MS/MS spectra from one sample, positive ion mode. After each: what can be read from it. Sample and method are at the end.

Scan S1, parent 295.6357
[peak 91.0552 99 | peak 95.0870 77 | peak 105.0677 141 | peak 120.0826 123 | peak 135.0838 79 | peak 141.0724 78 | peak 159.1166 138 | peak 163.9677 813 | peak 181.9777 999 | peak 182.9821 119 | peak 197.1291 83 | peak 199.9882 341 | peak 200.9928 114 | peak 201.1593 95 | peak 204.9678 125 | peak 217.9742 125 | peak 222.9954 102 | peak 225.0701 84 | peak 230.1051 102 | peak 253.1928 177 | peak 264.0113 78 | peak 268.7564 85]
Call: Small ions: 95.0870 C7H11+. tR 5.1 min.

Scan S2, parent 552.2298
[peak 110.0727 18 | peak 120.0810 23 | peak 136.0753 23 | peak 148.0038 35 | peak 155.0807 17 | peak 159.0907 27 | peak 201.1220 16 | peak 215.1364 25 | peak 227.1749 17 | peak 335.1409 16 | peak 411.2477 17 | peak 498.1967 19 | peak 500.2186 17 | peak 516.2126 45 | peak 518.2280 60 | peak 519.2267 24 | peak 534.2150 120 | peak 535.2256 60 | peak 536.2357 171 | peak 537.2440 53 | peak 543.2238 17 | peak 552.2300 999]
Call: Neutral losses: 2 H2O to 516.2126, 3 H2O to 498.1967. tR 5.2 min.

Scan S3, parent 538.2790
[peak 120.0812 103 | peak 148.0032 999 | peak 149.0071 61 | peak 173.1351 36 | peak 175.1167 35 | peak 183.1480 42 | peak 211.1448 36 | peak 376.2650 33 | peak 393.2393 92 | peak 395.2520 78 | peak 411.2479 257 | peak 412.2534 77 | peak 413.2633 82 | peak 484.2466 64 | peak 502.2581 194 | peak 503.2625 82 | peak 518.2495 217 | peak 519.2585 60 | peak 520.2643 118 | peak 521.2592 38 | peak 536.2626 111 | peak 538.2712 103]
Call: Likely Taurocholic acid, CC(CCC(=O)NCCS(=O)(=O)O)C1CCC2C3C(O)CC4CC(O)CCC4(C)C3CC(O)C12C or a close isomer (C26H45NO7S, [M+Na]+). tR 5.3 min.
Candidates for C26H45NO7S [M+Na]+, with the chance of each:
  taurohyocholic acid, CC(CCC(=O)NCCS(=O)(=O)O)C1CCC2C3C(O)C(O)C4CC(O)CCC4(C)C3CCC12C (0.16)
  Taurocholic acid, CC(CCC(=O)NCCS(=O)(=O)O)C1CCC2C3C(O)CC4CC(O)CCC4(C)C3CC(O)C12C (0.12)
  CC(CCC(=O)NCCS(=O)(=O)O)C1CCC2C3CC(O)C4CC(O)CCC4(C)C3CC(O)C12C (0.04)
  CC(CCC(=O)NCCS(=O)(=O)O)C1CCC2C3C(O)CC4CC(O)CCC4(C)C3C(O)CC12C (0.03)
  not listed (0.65)
Annotated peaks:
  413.2633 C24H38NaO4+
  520.2643 C26H43NNaO6S+ loss of H2O

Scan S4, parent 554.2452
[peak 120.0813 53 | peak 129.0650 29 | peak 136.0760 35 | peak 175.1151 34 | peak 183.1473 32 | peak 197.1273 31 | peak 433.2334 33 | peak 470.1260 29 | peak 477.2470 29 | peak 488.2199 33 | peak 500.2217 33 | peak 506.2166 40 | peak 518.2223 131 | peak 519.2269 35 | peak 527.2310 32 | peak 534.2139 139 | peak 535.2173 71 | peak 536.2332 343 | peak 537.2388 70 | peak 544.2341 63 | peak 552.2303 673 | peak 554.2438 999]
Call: Ranked ion formulas (unconfirmed): C30H34F2N3O5+, score 0.17. Neutral losses: H2O to 536.2332, 2 H2O to 518.2223. tR 5.3 min.

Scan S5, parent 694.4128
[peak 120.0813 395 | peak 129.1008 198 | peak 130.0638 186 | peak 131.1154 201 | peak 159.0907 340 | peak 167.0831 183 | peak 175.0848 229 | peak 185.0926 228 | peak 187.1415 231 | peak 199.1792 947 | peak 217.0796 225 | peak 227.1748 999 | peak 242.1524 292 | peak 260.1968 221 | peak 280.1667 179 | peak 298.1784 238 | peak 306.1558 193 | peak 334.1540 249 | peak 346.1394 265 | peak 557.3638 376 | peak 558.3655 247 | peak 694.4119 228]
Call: Not annotated. tR 5.5 min.

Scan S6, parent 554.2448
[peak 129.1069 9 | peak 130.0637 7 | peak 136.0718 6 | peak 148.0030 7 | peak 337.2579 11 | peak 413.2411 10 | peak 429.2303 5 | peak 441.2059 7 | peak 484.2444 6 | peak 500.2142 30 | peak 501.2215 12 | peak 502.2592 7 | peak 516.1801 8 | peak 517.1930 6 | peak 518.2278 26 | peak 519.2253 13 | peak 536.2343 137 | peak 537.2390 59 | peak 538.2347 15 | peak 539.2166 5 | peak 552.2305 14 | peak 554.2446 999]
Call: Neutral losses: H2O to 536.2343, 2 H2O to 518.2278, 3 H2O to 500.2142. tR 5.6 min.

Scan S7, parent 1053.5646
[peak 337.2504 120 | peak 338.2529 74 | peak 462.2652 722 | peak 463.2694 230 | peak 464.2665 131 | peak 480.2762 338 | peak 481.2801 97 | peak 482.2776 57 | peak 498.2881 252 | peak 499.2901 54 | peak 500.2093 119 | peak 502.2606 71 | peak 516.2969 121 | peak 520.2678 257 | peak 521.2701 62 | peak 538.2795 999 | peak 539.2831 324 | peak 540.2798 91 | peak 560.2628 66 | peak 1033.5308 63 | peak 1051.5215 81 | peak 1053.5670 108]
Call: Composition C52H90N2NaO14S2+; not identified further. tR 5.6 min.

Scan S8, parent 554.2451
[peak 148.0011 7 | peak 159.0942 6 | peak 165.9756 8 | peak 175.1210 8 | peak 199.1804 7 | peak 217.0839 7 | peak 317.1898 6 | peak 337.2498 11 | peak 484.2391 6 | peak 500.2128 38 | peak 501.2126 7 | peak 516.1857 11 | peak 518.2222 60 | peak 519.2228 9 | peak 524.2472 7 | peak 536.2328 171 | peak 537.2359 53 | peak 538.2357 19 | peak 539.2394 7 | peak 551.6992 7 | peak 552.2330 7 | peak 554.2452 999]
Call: Neutral losses: H2O to 536.2328, 2 H2O to 518.2222, 3 H2O to 500.2128. tR 5.6 min.

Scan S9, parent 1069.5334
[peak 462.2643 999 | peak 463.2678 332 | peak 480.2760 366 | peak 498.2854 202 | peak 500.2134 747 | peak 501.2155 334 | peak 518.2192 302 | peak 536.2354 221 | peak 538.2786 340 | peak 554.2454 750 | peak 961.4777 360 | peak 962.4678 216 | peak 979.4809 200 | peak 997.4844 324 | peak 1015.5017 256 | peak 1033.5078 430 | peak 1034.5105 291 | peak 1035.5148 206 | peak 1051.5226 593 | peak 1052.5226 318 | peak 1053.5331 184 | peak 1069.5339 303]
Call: Ion formula probably C52H90KN2O14S2+. Another ion of the same compound would help confirm this. tR 5.6 min.
Annotated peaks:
  979.4809 C48H80KN2O12S2+ loss of C4H10O2
  1015.5017 C48H84KN2O14S2+ loss of C4H6
  1034.5105 C52H85KNO13S2+ loss of H2O + NH3
  1052.5226 C52H87KNO14S2+ loss of NH3
  1069.5339 C52H90KN2O14S2+ (precursor)

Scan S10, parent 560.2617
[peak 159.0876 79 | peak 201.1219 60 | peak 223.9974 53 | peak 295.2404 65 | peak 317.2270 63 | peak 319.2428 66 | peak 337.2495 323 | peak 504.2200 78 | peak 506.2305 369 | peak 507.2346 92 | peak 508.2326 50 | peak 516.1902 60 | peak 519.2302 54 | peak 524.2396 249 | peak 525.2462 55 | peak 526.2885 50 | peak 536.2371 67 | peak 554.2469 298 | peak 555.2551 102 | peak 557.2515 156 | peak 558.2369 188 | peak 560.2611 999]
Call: Neutral losses: 2 H2O to 524.2396, 3 H2O to 506.2305. tR 5.8 min.

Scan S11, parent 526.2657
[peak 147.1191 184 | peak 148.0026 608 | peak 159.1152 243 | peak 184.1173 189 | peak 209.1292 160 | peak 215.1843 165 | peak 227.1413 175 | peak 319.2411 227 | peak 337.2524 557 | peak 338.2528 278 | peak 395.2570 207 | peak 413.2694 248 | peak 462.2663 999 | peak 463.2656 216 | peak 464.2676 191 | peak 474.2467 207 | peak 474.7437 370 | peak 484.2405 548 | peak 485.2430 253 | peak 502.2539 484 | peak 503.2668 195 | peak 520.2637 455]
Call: No confident match or formula. tR 5.8 min.

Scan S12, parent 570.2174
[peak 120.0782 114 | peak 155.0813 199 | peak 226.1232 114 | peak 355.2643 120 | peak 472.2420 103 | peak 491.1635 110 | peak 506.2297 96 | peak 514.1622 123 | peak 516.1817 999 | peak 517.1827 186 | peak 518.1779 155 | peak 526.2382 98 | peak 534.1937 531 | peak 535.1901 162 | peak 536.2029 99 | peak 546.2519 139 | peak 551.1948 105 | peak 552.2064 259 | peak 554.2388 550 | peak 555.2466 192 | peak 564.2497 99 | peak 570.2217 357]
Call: Neutral losses: H2O to 552.2064, 2 H2O to 534.1937, H3PO4 to 472.2420. tR 5.8 min.

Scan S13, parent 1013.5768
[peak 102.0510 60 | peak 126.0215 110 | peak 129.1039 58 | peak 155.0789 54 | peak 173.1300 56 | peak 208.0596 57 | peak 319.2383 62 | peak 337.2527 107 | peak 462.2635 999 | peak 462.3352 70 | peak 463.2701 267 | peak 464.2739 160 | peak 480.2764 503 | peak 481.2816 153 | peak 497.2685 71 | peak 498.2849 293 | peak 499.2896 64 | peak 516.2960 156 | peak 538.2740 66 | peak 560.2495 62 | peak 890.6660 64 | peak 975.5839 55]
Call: Ion formula probably C52H89N2O13S2+. Another ion of the same compound would help confirm this. tR 5.8 min.
Annotated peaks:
  126.0215 C2H8NO3S+
  173.1300 C8H17N2O2+
  208.0596 C10H10NO4+

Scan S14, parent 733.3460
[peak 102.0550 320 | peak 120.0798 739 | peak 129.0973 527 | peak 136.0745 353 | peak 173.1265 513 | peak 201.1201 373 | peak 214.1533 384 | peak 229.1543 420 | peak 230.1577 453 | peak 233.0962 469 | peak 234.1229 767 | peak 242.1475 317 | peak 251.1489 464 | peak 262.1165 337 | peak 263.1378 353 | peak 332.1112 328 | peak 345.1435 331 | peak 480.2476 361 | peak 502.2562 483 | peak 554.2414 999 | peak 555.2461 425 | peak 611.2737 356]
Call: Small ions: 102.0550 C4H8NO2+. tR 6.0 min.

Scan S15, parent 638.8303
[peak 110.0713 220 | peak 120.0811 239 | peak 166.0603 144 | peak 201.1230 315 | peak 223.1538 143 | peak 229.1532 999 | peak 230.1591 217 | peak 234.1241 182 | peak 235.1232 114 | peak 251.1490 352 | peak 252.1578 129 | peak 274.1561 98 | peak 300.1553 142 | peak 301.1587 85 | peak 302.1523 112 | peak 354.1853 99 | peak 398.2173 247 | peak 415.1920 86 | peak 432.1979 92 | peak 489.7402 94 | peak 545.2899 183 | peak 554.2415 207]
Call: No confident match or formula. tR 6.0 min.

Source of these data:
Sample origin: Mus musculus
Acquired on: maXis
Preparation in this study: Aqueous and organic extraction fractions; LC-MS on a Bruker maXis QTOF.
Extract: aqueous
Study: Mouse dataset
